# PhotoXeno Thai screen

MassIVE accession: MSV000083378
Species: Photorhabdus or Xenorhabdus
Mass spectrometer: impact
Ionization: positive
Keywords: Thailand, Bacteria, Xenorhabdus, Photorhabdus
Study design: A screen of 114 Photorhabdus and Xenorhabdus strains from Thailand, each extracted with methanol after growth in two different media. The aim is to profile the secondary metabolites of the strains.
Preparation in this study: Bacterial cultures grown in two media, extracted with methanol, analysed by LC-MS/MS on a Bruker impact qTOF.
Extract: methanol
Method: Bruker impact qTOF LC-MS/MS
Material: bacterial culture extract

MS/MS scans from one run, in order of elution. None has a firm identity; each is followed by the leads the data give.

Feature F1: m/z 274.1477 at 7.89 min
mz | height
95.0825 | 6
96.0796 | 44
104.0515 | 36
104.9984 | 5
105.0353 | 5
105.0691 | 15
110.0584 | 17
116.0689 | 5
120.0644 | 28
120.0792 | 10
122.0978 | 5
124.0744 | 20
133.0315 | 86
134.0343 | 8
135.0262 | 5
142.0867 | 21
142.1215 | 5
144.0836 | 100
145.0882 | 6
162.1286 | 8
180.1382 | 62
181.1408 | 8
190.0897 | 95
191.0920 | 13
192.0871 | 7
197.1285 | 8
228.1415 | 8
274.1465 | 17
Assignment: Tentative formulas, best first: C13H24NO3S+, score 0.53. If right, neutral C13H23NO3S, [M+H]+. If C13H24NO3S+: assigned ions: 228.1415 C12H22NOS+, 190.0897 C8H16NO2S+, 180.1382 C11H18NO+, 144.0836 C7H14NS+, 142.1215 C8H16NO+, 142.0867 C7H12NO2+, 135.0262 C8H7S+, 133.0315 C5H9O2S+, 124.0744 C7H10NO+, 120.0792 C8H10N+, 120.0644 C4H10NO3+, 116.0689 C5H10NO2+, 110.0584 C6H8NO+, 105.0691 C8H9+, 105.0353 C4H9OS+, 104.0515 C4H10NS+, 96.0796 C6H10N+. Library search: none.

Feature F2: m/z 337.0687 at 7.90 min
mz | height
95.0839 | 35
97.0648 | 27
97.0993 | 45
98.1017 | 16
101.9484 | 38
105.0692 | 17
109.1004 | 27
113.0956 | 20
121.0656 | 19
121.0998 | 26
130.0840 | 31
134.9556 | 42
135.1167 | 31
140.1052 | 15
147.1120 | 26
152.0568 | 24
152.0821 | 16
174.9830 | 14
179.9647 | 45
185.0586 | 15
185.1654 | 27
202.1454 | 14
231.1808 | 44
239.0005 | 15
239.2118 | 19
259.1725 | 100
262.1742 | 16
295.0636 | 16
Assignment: Tentative composition C19H13O6+. This scan alone may not settle the call. Some main peaks are unassigned, so the spectrum may be mixed.

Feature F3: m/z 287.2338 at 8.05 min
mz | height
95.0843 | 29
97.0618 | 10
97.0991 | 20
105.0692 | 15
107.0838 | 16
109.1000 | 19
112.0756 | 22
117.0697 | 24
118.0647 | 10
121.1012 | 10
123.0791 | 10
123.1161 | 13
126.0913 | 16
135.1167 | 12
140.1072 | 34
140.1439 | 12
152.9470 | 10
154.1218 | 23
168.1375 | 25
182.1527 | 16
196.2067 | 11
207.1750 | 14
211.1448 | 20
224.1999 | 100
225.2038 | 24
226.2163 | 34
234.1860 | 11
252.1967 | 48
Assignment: Mass differences fit H2O + NH3 to 252.1967. Low-mass fragments fit 140.1439 C9H18N+, 135.1167 C10H15+, 121.1012 C9H13+, 97.0991 C7H13+. Formula: undetermined. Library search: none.

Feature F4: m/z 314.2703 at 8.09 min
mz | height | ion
95.0840 | 36 | C7H11+
105.0685 | 27 | C8H9+
109.1001 | 22 | C8H13+
113.0953 | 74 | C7H13O+
114.0983 | 16 | 
120.0799 | 26 | C8H10N+
121.1002 | 47 | C9H13+
123.1181 | 12 | 
133.0993 | 30 | C10H13+
135.1164 | 16 | C10H15+
154.9863 | 10 | 
171.0021 | 11 | 
182.0220 | 13 | 
197.0560 | 10 | 
208.1696 | 12 | 
230.1942 | 12 | 
266.2488 | 56 | C17H32NO+ loss of CH4O2
267.2512 | 17 | 
268.2629 | 56 | C17H34NO+ loss of CH2O2
269.2694 | 12 | 
278.2510 | 48 | 
282.0529 | 23 | 
284.2585 | 58 | C17H34NO2+ loss of CH2O
296.2578 | 100 | C18H34NO2+ loss of H2O
297.2635 | 36 | 
300.0632 | 11 | 
302.0408 | 22 | 
314.2704 | 39 | precursor
Assignment: Tentative composition C18H36NO3+. This scan alone may not settle the call. Estimated probability 0.85.

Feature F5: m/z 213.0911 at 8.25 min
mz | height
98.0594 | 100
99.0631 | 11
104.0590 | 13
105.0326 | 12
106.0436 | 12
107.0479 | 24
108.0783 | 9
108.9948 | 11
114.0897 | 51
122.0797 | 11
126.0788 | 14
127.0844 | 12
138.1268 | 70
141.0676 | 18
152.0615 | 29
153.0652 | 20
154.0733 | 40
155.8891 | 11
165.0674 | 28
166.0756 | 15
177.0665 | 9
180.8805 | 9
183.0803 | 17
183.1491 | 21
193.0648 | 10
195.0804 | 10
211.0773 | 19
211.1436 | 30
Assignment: Tentative composition C14H13O2+. Some main peaks are unassigned, so the spectrum may be mixed.

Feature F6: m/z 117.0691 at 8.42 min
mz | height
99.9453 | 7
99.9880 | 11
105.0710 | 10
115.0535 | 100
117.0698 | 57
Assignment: The ion is C9H9+.

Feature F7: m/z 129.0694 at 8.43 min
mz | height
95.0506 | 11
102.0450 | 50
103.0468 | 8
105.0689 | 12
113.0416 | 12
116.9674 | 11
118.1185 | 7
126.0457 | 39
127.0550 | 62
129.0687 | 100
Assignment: The ion is C10H9+.

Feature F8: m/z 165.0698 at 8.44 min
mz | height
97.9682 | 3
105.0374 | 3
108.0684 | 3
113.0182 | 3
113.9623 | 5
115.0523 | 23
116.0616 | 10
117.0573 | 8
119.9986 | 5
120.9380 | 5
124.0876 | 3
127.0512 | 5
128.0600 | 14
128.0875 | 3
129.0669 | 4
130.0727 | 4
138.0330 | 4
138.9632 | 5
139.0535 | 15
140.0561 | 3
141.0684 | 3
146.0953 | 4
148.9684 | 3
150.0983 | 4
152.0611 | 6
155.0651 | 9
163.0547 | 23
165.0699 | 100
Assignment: Tentative composition C13H9+. This scan alone may not settle the call.

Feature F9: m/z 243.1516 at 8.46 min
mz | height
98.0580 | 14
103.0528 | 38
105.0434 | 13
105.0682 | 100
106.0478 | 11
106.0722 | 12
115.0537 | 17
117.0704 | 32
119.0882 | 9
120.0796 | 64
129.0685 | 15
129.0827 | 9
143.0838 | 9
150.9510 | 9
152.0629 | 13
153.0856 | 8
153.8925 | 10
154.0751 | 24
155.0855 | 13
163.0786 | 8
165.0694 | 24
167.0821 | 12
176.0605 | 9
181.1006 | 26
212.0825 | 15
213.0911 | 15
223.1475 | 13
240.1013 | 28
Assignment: Mass differences fit HF to 223.1475. Tentative formulas, best first: C12H23N2OS+, score 0.14. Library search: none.

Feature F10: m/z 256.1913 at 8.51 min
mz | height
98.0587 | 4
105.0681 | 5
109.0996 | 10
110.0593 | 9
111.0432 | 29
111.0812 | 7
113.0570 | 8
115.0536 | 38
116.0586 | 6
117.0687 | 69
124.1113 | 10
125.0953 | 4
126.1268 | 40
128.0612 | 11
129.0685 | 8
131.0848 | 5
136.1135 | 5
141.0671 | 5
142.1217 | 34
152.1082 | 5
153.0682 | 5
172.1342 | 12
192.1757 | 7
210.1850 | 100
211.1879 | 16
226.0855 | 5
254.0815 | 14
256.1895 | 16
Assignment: Mass differences fit CH2O2 to 210.1850. Tentative formulas, best first: C14H26NO3+, score 0.67. If right, neutral C14H25NO3, [M+H]+. If C14H26NO3+: assigned ions: 210.1850 C13H24NO+, 192.1757 C13H22N+, 172.1342 C9H18NO2+, 142.1217 C8H16NO+, 131.0848 C10H11+, 129.0685 C10H9+, 126.1268 C8H16N+, 125.0953 C8H13O+, 124.1113 C8H14N+, 117.0687 C9H9+, 115.0536 C9H7+, 111.0812 C7H11O+, 111.0432 C6H7O2+, 110.0593 C6H8NO+, 109.0996 C8H13+, 105.0681 C8H9+, 98.0587 C5H8NO+. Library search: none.

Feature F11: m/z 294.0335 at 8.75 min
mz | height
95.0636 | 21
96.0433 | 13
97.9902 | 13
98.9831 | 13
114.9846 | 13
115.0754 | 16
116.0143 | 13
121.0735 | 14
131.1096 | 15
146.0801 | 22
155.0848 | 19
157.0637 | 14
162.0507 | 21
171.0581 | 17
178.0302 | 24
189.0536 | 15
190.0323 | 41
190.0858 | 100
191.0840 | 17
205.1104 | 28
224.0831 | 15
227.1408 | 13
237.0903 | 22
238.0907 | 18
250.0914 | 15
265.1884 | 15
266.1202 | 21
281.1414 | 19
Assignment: Tentative formulas, best first: C14H13ClNO2S+, score 0.59. If right, neutral C14H12ClNO2S, [M+H]+. If C14H13ClNO2S+: fragment formulas: 190.0858 C11H12NO2+, 190.0323 C10H8NOS+, 178.0302 C9H8NOS+, 157.0637 C11H9O+, 155.0848 C12H11+, 114.9846 C4H3O2S+, 96.0433 C5H6NO+. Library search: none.

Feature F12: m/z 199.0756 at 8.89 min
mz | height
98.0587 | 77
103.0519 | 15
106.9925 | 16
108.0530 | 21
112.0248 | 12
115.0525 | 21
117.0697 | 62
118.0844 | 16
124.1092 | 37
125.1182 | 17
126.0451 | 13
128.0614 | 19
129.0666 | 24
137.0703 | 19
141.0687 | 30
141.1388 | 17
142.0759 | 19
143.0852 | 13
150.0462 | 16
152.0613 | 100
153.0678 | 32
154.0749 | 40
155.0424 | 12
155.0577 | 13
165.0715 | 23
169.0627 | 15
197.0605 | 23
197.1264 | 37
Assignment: Tentative composition C13H11O2+.

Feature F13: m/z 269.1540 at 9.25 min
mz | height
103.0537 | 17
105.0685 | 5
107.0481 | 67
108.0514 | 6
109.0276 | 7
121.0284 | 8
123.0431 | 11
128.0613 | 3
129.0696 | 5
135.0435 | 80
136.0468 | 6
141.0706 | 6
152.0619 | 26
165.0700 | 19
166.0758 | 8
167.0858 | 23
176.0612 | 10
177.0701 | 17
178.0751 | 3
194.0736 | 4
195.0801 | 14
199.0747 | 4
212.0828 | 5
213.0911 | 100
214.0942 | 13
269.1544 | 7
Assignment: Likely calcium adduct ion: CaC15H26Na+. Estimated probability 0.51.

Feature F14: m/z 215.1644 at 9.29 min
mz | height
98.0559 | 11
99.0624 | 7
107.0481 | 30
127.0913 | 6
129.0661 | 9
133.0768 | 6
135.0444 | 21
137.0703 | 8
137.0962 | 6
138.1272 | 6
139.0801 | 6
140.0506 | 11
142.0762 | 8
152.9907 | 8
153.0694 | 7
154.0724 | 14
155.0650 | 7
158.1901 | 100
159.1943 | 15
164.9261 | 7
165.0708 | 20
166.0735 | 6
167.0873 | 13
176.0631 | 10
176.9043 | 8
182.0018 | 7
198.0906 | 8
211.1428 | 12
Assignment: Formula: undetermined. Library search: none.

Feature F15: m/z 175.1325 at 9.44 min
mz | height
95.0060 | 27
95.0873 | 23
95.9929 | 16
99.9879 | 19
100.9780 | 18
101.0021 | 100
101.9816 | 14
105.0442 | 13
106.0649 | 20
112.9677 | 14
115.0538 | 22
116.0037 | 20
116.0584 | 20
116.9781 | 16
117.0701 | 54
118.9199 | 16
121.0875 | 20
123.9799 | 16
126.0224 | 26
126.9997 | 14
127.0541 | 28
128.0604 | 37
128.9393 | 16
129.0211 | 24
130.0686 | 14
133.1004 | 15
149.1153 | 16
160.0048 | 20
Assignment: Mass differences fit C3H9N to 116.0584. Low-mass fragments fit 149.1153 C7H17O3+. Formula: undetermined. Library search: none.

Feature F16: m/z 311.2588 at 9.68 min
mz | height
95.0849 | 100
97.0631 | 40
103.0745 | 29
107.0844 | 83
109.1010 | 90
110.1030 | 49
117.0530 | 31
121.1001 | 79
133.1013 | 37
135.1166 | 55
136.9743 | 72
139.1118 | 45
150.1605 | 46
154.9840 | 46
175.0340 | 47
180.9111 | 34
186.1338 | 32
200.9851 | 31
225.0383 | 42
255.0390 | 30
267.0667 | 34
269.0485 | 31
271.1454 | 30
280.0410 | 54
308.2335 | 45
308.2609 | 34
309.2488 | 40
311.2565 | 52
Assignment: Tentative composition C19H35O3+. This scan alone may not settle the call.

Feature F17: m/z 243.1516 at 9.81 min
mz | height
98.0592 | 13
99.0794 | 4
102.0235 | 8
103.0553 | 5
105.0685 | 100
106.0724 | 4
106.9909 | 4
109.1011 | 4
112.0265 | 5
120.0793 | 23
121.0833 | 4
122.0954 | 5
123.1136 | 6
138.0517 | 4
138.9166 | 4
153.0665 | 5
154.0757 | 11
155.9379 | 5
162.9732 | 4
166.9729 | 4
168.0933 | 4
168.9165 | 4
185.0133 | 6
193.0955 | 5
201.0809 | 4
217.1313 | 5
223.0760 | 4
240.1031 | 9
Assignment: Tentative formulas, best first: C12H23N2OS+, score 0.12. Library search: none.

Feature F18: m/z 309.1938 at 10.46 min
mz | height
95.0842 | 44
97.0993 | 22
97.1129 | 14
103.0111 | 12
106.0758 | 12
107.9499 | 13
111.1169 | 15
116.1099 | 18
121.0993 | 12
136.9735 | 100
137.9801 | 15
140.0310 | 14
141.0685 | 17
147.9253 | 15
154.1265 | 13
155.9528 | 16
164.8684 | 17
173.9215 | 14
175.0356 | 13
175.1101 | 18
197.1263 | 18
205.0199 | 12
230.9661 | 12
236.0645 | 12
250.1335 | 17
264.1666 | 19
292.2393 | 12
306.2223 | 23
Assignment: Low-mass fragments fit 111.1169 C8H15+, 97.0993 C7H13+. Formula: undetermined. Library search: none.

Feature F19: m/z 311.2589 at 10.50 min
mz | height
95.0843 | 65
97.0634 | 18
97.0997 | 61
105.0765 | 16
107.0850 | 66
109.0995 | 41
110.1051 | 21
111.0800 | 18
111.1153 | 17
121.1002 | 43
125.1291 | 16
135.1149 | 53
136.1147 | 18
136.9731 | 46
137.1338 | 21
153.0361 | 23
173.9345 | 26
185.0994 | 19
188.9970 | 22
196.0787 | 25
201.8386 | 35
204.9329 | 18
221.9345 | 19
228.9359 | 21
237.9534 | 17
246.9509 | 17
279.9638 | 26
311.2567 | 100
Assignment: Low-mass fragments fit 111.1153 C8H15+, 97.0997 C7H13+. Tentative formulas, best first: C19H35O3+, score 0.17. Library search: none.
